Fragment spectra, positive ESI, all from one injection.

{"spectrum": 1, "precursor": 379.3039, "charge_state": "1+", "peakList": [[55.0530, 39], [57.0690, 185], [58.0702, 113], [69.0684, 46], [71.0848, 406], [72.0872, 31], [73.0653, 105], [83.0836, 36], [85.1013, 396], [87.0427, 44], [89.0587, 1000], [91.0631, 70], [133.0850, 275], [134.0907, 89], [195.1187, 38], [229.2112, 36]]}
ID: Tentatively 2-[2-[2-[2-(2-decoxyethoxy)ethoxy]ethoxy]ethoxy]ethanol, CCCCCCCCCCOCCOCCOCCOCCOCCO or a related isomer (C20H42O6, [M+H]+). Likely class: Organooxygen compounds. Confidence 0.61. tR 144 s.
Ranked candidates for C20H42O6 [M+H]+: 2-[2-[2-[2-(2-decoxyethoxy)ethoxy]ethoxy]ethoxy]ethanol, CCCCCCCCCCOCCOCCOCCOCCOCCO 61%; CCCCCCC(C)CCOCCOCCOCCOCCOCCO 3%; something else 36%
Peak assignments: 57.0690 C4H9+; 69.0684 C5H9+; 71.0848 C5H11+; 73.0653 C4H9O+; 85.1013 C6H13+; 87.0427 C4H7O2+; 89.0587 C4H9O2+; 133.0850 C6H13O3+

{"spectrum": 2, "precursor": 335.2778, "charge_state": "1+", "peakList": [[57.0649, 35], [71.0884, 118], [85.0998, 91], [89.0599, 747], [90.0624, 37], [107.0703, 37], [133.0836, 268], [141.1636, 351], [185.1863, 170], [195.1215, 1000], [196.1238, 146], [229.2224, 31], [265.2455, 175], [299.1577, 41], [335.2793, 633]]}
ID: Ion C18H39O5+, likely [M+H]+ of C18H38O5; structure open. Likely class: Organooxygen compounds. A better scan would help confirm this. Confidence 0.80. tR 145 s.
Ranked candidates for C18H38O5 [M+H]+: 2-[2-[2-(2-decoxyethoxy)ethoxy]ethoxy]ethanol, CCCCCCCCCCOCCOCCOCCOCCO 16%; 2-[2-[2-[2-(3-methylnonoxy)ethoxy]ethoxy]ethoxy]ethanol, CCCCCCC(C)CCOCCOCCOCCOCCO 3%; something else 81%
Peak assignments: 85.0998 C6H13+; 141.1636 C10H21+ (loss of C8H18O5); 195.1215 C8H19O5+ (loss of C10H20); 335.2793 C18H39O5+ (precursor)

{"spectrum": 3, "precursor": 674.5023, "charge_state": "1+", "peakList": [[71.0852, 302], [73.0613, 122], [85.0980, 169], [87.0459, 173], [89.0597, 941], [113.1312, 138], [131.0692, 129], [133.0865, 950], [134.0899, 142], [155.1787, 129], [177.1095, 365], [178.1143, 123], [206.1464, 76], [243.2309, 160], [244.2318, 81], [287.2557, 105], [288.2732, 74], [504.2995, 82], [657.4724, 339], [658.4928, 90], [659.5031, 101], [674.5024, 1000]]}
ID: Tentatively CCCCCCCCCCCOCCOCCOCCOCCOCCOCCOCCOCCOCCOCCOCCO or a related isomer (C33H68O12, [M+NH4]+). Likely class: Organooxygen compounds. Confidence 0.56. tR 146 s.
Ranked candidates for C33H68O12 [M+NH4]+: CCCCCCCCCCCOCCOCCOCCOCCOCCOCCOCCOCCOCCOCCOCCO 56%; something else 44%
Peak assignments: 71.0852 C5H11+; 89.0597 C4H9O2+; 113.1312 C8H17+; 131.0692 C6H11O3+; 133.0865 C6H13O3+; 155.1787 C11H23+; 243.2309 C15H31O2+; 287.2557 C17H35O3+; 504.2995 C21H46NO12+ (loss of C12H26); 657.4724 C33H69O12+ (loss of NH3); 674.5024 C33H72NO12+ (precursor)

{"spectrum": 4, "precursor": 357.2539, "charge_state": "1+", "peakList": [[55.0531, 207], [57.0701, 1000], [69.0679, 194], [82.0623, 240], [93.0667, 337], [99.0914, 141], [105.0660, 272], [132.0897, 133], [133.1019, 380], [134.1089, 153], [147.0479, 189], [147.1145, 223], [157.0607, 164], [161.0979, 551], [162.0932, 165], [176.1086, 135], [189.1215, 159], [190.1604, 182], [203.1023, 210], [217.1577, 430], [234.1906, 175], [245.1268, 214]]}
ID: Low-mass fragments fit 99.0914 C5H11N2+, 57.0701 C4H9+, 55.0531 C4H7+. Formula: undetermined. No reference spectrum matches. tR 146 s.

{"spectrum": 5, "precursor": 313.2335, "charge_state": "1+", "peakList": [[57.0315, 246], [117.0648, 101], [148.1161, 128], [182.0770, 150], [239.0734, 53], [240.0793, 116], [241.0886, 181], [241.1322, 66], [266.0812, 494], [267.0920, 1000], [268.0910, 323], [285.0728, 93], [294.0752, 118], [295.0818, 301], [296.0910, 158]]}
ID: The ion is C16H34NaO4+. Another ion of the same compound would help confirm this. Some main peaks are unassigned, so the spectrum may be mixed. tR 146 s.

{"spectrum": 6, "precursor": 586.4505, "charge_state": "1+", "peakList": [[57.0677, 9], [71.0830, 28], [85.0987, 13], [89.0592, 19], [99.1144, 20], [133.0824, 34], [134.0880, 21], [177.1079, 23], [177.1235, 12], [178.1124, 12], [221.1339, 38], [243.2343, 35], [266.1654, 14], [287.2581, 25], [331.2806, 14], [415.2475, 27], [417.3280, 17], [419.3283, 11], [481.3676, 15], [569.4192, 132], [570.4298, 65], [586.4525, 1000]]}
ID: The ion is C29H64NO10+. A better scan would help confirm this. tR 148 s.

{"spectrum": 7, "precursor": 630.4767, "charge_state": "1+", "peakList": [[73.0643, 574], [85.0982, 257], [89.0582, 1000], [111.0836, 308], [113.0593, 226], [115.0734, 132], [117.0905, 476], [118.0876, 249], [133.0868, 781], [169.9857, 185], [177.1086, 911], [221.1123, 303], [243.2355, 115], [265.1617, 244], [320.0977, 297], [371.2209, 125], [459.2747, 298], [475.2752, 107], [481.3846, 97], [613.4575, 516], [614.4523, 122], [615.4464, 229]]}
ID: Ion C31H68NO11+, likely [M+NH4]+ of C31H64O11; structure open. Confidence 0.75. tR 148 s.
Ranked candidates for C31H64O11 [M+NH4]+: CCCCCCCCCCCOCCOCCOCCOCCOCCOCCOCCOCCOCCOCCO 14%; something else 86%
Peak assignments: 73.0643 C4H9O+; 89.0582 C4H9O2+; 113.0593 C6H9O2+; 115.0734 C6H11O2+; 117.0905 C6H13O2+; 133.0868 C6H13O3+; 265.1617 C12H25O6+; 459.2747 C20H43O11+ (loss of C11H25N); 481.3846 C29H53O5+ (loss of C2H15NO6)

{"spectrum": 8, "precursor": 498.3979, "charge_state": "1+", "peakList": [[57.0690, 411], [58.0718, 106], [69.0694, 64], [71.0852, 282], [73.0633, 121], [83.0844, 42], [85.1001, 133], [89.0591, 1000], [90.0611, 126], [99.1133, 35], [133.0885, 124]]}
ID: Tentatively CCCCCCCCCCCOCCOCCOCCOCCOCCOCCOCCO or a related isomer (C25H52O8, [M+NH4]+). Likely class: Organooxygen compounds. Confidence 0.55. tR 149 s.
Ranked candidates for C25H52O8 [M+NH4]+: CCCCCCCCCCCOCCOCCOCCOCCOCCOCCOCCO 55%; something else 45%
Peak assignments: 57.0690 C4H9+; 69.0694 C5H9+; 71.0852 C5H11+; 73.0633 C4H9O+; 83.0844 C6H11+; 85.1001 C6H13+; 89.0591 C4H9O2+

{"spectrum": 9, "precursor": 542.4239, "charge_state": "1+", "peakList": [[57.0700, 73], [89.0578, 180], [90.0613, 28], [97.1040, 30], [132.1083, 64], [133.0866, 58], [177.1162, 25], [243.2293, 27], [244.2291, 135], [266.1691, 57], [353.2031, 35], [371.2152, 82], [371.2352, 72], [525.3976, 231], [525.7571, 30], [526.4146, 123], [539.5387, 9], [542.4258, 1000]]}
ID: Ion C27H60NO9+, likely [M+NH4]+ of C27H56O9; structure open. Likely class: Organooxygen compounds. A better scan would help confirm this. Confidence 0.79. tR 149 s.
Ranked candidates for C27H56O9 [M+NH4]+: CCCCCCCCCCCOCCOCCOCCOCCOCCOCCOCCOCCO 33%; CCCCCCCCCCCCOCOCCOCCOCCOCCOCCOCCOCCO 13%; CCCCCCCOCCOCCOCCOCCOCCOCCOCCOCCOCCCC 3%; something else 51%
Peak assignments: 57.0700 C4H9+; 89.0578 C4H9O2+; 133.0866 C6H13O3+; 243.2293 C15H31O2+; 525.3976 C27H57O9+ (loss of NH3); 542.4258 C27H60NO9+ (precursor)

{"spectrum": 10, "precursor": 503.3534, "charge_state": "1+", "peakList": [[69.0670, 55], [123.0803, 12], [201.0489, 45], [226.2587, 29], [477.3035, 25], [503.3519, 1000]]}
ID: The ion is C25H52NaO8+. Another ion of the same compound would help confirm this. tR 149 s.

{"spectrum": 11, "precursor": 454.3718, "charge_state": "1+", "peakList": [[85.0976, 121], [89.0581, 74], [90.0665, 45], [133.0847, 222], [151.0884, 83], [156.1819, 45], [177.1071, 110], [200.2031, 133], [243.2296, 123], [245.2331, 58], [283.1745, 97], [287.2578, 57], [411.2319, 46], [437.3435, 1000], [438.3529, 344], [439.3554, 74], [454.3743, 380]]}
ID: Ion C23H52NO7+, likely [M+NH4]+ of C23H48O7; structure open. Likely class: Organooxygen compounds. A better scan would help confirm this. Confidence 0.92. tR 150 s.
Ranked candidates for C23H48O7 [M+NH4]+: CCCCCCCCCCCOCCOCCOCCOCCOCCOCCO 19%; something else 81%
Peak assignments: 89.0581 C4H9O2+; 133.0847 C6H13O3+; 243.2296 C15H31O2+; 283.1745 C12H27O7+ (loss of C11H25N); 437.3435 C23H49O7+ (loss of NH3); 454.3743 C23H52NO7+ (precursor)

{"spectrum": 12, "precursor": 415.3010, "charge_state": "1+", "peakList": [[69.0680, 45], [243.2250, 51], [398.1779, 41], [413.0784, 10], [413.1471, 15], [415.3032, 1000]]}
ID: The ion is C21H44NaO6+. Another ion of the same compound would help confirm this. tR 152 s.

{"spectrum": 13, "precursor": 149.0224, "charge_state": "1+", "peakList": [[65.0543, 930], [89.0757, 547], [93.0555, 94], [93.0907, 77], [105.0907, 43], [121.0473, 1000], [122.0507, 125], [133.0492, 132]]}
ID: The ion is C8H5O3+. A better scan would help confirm this. tR 153 s.

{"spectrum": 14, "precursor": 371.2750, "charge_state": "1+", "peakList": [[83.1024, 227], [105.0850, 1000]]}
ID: The ion is C19H40NaO5+. Another ion of the same compound would help confirm this. tR 153 s.

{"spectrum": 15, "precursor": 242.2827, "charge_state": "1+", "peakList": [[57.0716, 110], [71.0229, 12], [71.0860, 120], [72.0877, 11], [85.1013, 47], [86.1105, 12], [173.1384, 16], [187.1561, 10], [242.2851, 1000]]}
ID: The ion is C16H36N+. Likely class: Organonitrogen compounds. A better scan would help confirm this. Confidence 0.98. tR 155 s.
Peak assignments: 71.0860 C5H11+ (loss of C11H25N); 85.1013 C6H13+ (loss of C10H23N); 242.2851 C16H36N+ (precursor)

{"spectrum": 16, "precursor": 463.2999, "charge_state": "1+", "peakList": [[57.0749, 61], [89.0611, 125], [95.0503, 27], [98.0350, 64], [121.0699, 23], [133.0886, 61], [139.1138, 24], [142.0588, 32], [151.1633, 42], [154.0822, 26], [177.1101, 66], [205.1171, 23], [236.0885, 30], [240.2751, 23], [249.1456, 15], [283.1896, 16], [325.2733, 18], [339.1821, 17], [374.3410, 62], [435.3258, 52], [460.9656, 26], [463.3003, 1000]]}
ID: Tentative composition C25H44NaO6+. A better scan would help confirm this. tR 155 s.

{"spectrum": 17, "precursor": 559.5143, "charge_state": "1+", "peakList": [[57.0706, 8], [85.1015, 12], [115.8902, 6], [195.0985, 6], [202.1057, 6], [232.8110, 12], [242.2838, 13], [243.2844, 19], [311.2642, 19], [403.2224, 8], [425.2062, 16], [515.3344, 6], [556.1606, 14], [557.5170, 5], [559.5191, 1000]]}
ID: The ion is C34H68N2NaO2+. Another ion of the same compound would help confirm this. tR 158 s.

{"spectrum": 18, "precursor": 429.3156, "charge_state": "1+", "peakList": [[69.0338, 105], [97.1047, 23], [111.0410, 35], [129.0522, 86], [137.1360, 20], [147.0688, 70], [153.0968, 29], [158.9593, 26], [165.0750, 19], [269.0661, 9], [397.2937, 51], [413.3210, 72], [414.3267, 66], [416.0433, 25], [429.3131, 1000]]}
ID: Tentative composition C22H46NaO6+. Another ion of the same compound would help confirm this. tR 158 s.

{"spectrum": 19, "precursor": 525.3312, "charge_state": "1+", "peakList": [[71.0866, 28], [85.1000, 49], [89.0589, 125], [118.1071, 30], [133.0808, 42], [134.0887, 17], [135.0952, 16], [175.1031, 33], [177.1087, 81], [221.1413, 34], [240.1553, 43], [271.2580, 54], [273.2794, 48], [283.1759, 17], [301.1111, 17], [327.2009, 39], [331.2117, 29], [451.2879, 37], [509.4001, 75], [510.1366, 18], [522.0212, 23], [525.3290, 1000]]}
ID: Low-mass fragments fit 89.0589 C4H9O2+, 85.1000 C6H13+, 71.0866 C5H11+. Formula: undetermined. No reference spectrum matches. tR 162 s.

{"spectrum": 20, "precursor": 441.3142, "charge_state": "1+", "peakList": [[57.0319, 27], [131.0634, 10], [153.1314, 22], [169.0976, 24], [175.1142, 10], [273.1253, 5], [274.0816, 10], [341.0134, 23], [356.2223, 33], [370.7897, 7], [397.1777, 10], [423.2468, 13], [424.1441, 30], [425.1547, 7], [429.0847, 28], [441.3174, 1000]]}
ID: Likely siloxane background ion. A better scan would help confirm this. Confidence 0.93. tR 165 s.

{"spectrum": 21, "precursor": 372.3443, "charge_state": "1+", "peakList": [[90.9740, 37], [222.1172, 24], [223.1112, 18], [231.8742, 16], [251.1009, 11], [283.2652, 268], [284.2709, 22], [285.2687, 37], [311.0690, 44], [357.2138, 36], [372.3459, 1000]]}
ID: The ion is C22H46NO3+. A better scan would help confirm this. tR 168 s.

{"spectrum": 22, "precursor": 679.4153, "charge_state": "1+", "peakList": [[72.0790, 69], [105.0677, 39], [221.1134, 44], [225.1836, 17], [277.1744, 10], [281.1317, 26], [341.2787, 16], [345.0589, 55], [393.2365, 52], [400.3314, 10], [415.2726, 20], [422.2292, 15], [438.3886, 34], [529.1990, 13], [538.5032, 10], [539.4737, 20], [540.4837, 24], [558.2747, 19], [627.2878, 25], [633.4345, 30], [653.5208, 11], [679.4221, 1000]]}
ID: Tentative composition C39H60NaO8+. Another ion of the same compound would help confirm this. tR 169 s.

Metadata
Organism or sample type: Antarctic bacteria
Mass spectrometer: Agilent QTOF
Run details: medium: YEME; treatment: untreated control
Project: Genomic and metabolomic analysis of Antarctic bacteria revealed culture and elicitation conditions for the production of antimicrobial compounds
